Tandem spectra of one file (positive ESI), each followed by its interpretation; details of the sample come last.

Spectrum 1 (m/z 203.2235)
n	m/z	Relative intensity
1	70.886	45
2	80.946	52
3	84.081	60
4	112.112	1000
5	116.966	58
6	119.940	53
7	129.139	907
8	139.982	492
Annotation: Ion formula C10H27N4+; adduct and structure open. Much of the strong signal is not assigned to this ion. Elutes at 241 s.

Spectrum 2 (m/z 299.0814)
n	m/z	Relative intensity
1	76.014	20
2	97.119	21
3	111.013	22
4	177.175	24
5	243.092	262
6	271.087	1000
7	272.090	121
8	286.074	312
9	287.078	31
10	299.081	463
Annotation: Precursor loses CO to 271.087. Ranked ion formulas (unconfirmed): C11H15N4O4S+ 0.25; C19H11N2O2+ 0.24. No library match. Elutes at 266 s.

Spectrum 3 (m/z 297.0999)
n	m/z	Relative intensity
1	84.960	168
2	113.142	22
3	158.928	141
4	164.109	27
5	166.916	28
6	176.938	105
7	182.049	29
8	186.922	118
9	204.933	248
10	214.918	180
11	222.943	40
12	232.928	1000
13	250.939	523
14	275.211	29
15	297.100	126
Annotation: Ion formula C18H14N2NaO+; adduct and structure open. Another ion of the same compound would help confirm this. Much of the strong signal is not assigned to this ion. Elutes at 294 s.

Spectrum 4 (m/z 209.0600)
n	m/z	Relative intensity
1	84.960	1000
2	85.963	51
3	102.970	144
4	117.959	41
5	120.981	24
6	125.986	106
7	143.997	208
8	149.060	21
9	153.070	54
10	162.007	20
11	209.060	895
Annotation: Reads as calcium adduct ion (CaC8H13N2O2+). Estimated probability 0.62. Elutes at 309 s.

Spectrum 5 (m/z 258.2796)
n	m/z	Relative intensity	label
1	52.228	55
2	58.066	586	C3H8N+
3	67.043	78
4	72.613	60
5	88.770	68
6	102.622	66
7	117.545	73
8	229.467	75
9	258.279	1000	C16H36NO+ precursor
Annotation: Ion formula C16H36NO+; adduct and structure open. A better scan would help confirm this. Estimated probability 0.96. Elutes at 423 s.

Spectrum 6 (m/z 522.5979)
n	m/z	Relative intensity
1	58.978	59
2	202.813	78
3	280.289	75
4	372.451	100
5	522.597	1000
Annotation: Ion formula probably C36H76N+. Elutes at 492 s.

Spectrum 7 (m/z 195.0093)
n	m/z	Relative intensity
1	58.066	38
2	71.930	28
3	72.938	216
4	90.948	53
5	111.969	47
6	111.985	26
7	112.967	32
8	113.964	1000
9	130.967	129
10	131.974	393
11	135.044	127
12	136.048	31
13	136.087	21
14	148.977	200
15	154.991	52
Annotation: Likely inorganic or metal-containing ion. Estimated probability 0.80. Elutes at 548 s.

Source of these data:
Instrument: Q Exactive
Sample: method: C18 reversed-phase UHPLC, Q Exactive, LC-MS/MS; material: Sigma chemical standard mixture; run type: standard
Data set: ONR - Primary - Standards
MassIVE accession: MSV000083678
